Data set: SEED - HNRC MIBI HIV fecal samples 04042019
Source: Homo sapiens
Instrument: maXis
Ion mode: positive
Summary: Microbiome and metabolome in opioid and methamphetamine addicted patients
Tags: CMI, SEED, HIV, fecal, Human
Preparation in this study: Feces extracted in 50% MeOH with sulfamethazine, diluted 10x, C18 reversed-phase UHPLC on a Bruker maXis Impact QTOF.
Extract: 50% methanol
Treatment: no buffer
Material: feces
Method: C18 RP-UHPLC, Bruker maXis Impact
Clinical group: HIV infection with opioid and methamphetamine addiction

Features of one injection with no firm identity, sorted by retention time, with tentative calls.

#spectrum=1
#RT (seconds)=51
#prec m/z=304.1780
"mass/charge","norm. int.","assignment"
"91.056","12","C7H7+"
"98.061","15","C5H8NO+"
"120.081","16","C8H10N+"
"175.087","16",""
"188.072","19","C11H10NO2+"
"191.105","18",""
"200.109","15","C13H14NO+"
"217.135","44","C13H17N2O+ loss of C2H5N3O"
"245.130","100","C14H17N2O2+ loss of CH5N3"
"304.179","13","precursor"
ID: [M+H]+ of C15H21N5O2; probably N=C(N)NCCCC1NC(=O)C(Cc2ccccc2)NC1=O or a near isomer. Class: Carboxylic acids and derivatives. (p = 0.71).
Chance of each structure for C15H21N5O2 [M+H]+: N=C(N)NCCCC1NC(=O)C(Cc2ccccc2)NC1=O 71%; something else 29%

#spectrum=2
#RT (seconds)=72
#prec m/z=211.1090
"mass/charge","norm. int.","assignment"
"72.082","8","C4H10N+"
"80.052","8","C5H6N+"
"94.029","7","C5H4NO+"
"108.047","5",""
"120.082","26","C8H10N+ loss of C2H5NO3"
"122.025","100","C6H4NO2+ loss of C4H11NO"
"122.098","33","C8H12N+ loss of C2H3NO3"
"148.076","15","C9H10NO+ loss of CH5NO2"
"150.092","6","C9H12NO+ loss of CH3NO2"
"152.035","26","C7H6NO3+ loss of C3H9N"
ID: Likely formula C10H14N2O3 ([M+H]+, ion C10H15N2O3+). (p = 0.77)

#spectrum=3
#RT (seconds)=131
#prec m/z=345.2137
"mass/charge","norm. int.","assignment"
"135.057","72","C7H7N2O+"
"141.106","15",""
"142.087","16","C7H12NO2+"
"150.057","38","C8H8NO2+"
"166.018","12",""
"181.074","13","C7H9N4O2+"
"187.111","12",""
"198.025","10",""
"212.039","100",""
"313.107","17",""
ID: Likely formula C15H28N4O5 ([M+H]+, ion C15H29N4O5+). This scan alone may not settle the call. (p = 0.93).
Chance of each structure for C15H28N4O5 [M+H]+: Asn-Val-Leu, CC(C)CC(NC(=O)C(NC(=O)C(N)CC(N)=O)C(C)C)C(=O)O 17%; Asn-Val-Ile, CCC(C)C(NC(=O)C(NC(=O)C(N)CC(N)=O)C(C)C)C(=O)O 5%; something else 78%

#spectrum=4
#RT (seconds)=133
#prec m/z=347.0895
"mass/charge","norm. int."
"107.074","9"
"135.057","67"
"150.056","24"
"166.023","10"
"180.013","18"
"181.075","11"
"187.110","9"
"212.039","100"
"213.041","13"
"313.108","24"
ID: Likely formula C16H15N3O4S ([M+H]+, ion C16H16N3O4S+). Class: Benzimidazoles. The selected precursor is its M+1 isotope peak. (p = 0.89)

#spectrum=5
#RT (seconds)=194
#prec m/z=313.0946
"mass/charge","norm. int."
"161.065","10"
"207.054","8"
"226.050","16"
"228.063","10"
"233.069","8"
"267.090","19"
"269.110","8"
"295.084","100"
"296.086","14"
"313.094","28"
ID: Losses from the precursor: H2O to 295.084, CH2O2 to 267.090.

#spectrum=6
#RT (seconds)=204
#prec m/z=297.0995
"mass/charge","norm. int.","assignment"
"208.085","6",""
"210.056","21","C13H8NO2+ loss of C2H5N3O"
"211.062","6","C11H7N4O+ loss of C4H6O2"
"212.071","16",""
"224.083","12","C13H10N3O+ loss of C2H3NO2"
"251.094","17","C14H11N4O+ loss of CH2O2"
"253.110","9","C14H13N4O+ loss of CO2"
"279.088","100","C15H11N4O2+ loss of H2O"
"280.093","11",""
"297.099","16","precursor"
ID: [M+H]+ of C15H12N4O3; best candidate, uncertain: 4-Carboxynevirapine, O=C1Nc2c(C(=O)O)ccnc2N(C2CC2)c2ncccc21. (p = 0.56).
Chance of each structure for C15H12N4O3 [M+H]+: 4-Carboxynevirapine, O=C1Nc2c(C(=O)O)ccnc2N(C2CC2)c2ncccc21 56%; something else 44%

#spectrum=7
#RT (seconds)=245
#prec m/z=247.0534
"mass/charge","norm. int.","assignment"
"141.071","14","C11H9+"
"152.063","26",""
"169.067","27","C12H9O+ loss of C2H3ClO"
"180.058","6",""
"186.025","6",""
"187.032","10","C12H8Cl+ loss of C2H4O2"
"197.061","100","C13H9O2+ loss of CH3Cl"
"198.064","9",""
"215.027","13","C13H8ClO+ loss of CH4O"
"247.054","27","precursor"
ID: Tentative composition C14H12ClO2+. (p = 0.87).
Chance of each structure for C14H13ClO3 [M+H-H2O]+: COc1cc(C(O)c2ccccc2Cl)ccc1O (in silico) 5%; COc1ccc(C(O)c2ccccc2Cl)cc1O (in silico) 5%; something else 90%

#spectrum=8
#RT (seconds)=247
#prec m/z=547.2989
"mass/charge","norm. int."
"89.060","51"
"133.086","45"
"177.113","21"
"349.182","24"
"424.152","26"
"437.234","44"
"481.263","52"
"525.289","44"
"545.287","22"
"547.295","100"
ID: Fragments with one fitting formula: 89.060 C4H9O2+.

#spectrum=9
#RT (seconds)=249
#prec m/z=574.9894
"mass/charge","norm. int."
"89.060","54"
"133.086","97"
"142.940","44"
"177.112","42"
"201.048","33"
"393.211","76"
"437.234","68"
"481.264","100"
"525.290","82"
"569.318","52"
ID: Fragments with one fitting formula: 89.060 C4H9O2+.

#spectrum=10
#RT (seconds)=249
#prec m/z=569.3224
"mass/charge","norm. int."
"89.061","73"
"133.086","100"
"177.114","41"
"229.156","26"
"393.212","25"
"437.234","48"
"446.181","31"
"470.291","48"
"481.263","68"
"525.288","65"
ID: Fragments with one fitting formula: 89.061 C4H9O2+.

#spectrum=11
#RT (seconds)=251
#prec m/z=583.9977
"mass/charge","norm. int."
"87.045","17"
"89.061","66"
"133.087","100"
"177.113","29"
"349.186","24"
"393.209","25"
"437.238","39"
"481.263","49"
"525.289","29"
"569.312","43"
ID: Fragments with one fitting formula: 89.061 C4H9O2+, 87.045 C4H7O2+.

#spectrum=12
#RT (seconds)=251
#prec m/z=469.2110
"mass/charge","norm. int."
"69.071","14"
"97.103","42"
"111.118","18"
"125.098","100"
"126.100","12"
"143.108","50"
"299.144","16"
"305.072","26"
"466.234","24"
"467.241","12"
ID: Fragments with one fitting formula: 111.118 C8H15+, 97.103 C7H13+, 69.071 C5H9+.

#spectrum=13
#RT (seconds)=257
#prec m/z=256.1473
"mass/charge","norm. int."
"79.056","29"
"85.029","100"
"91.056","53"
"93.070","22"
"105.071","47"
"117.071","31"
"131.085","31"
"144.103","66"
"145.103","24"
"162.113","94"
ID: Fragments with one fitting formula: 145.103 C11H13+, 117.071 C9H9+, 105.071 C8H9+, 93.070 C7H9+, 91.056 C7H7+, 79.056 C6H7+.

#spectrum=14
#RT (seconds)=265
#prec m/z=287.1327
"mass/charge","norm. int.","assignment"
"165.071","28","C13H9+"
"166.079","79",""
"167.082","8",""
"193.077","5",""
"194.083","1",""
"199.032","1",""
"201.048","100","C13H10Cl+ (*C(c1ccccc1)c1ccc(Cl)cc1)"
"202.051","11",""
"203.045","24",""
"204.048","3",""
ID: Likely 1-[(4-Chlorophenyl)phenylmethyl]piperazine, Clc1ccc(C(c2ccccc2)N2CCNCC2)cc1 (C17H19ClN2, [M+H]+). Class: Benzene and substituted derivatives. (p = 0.86).
Chance of each structure for C17H19ClN2 [M+H]+: 1-[(4-Chlorophenyl)phenylmethyl]piperazine, Clc1ccc(C(c2ccccc2)N2CCNCC2)cc1 86%; something else 14%

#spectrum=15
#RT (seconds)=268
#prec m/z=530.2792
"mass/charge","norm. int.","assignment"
"135.118","18","C10H15+"
"158.082","21","C7H12NO3+"
"161.133","20","C12H17+"
"211.151","24","C16H19+"
"215.180","34","C16H23+"
"321.260","29","C24H33+"
"339.270","52","C24H35O+"
"409.181","19",""
"414.301","100",""
"415.303","42",""
ID: [M+H]+ of C26H43NO8S; probably glycodeoxycholic acid 3-sulfate, CC(CCC(=O)NCC(=O)O)C1CCC2C3CCC4CC(OS(=O)(=O)O)CCC4(C)C3CC(O)C12C or a near isomer. Class: Steroids and steroid derivatives. (p = 0.77).
Chance of each structure for C26H43NO8S [M+H]+: glycodeoxycholic acid 3-sulfate, CC(CCC(=O)NCC(=O)O)C1CCC2C3CCC4CC(OS(=O)(=O)O)CCC4(C)C3CC(O)C12C 16%; CC(CCC(=O)NCC(=O)O)C1CCC2C3C(O)CC4CC(OS(=O)(=O)O)CCC4(C)C3CCC12C 6%; something else 78%

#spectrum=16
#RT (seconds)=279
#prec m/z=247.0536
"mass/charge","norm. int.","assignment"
"141.072","24","C11H9+"
"152.063","40",""
"169.066","36","C12H9O+ loss of C2H3ClO"
"186.023","9",""
"187.033","15","C12H8Cl+ loss of C2H4O2"
"197.061","100","C13H9O2+ loss of CH3Cl"
"198.064","12",""
"212.084","6",""
"215.027","13","C13H8ClO+ loss of CH4O"
"247.052","34","precursor"
ID: Tentative composition C14H12ClO2+. (p = 0.87).
Chance of each structure for C14H13ClO3 [M+H-H2O]+: COc1cc(C(O)c2ccccc2Cl)ccc1O (in silico) 5%; COc1ccc(C(O)c2ccccc2Cl)cc1O (in silico) 5%; something else 90%

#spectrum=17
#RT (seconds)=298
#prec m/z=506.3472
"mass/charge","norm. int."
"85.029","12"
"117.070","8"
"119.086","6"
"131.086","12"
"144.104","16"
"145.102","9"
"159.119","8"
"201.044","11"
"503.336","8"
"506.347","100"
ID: Fragments with one fitting formula: 159.119 C12H15+, 85.029 C4H5O2+.

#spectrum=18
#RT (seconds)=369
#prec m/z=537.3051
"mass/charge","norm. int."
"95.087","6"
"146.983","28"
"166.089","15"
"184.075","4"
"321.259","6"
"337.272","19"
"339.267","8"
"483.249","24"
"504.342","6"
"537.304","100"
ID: Fragments with one fitting formula: 95.087 C7H11+.

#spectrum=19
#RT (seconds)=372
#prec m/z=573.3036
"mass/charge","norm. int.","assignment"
"98.987","6",""
"155.012","14","C3H8O5P+"
"173.021","3",""
"239.237","2",""
"261.039","3",""
"313.275","100","C19H37O3+"
"314.279","23",""
"315.284","3",""
"317.065","1",""
"335.072","2",""
ID: Probably LPI 16:0, C25H49O12P, as [M+H]+. (p = 0.90)

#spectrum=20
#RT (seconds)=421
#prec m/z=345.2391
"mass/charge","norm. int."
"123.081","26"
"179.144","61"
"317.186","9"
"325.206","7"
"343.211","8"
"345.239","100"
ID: Ranked ion formulas (unconfirmed): C17H33N2O5+, score 0.24.
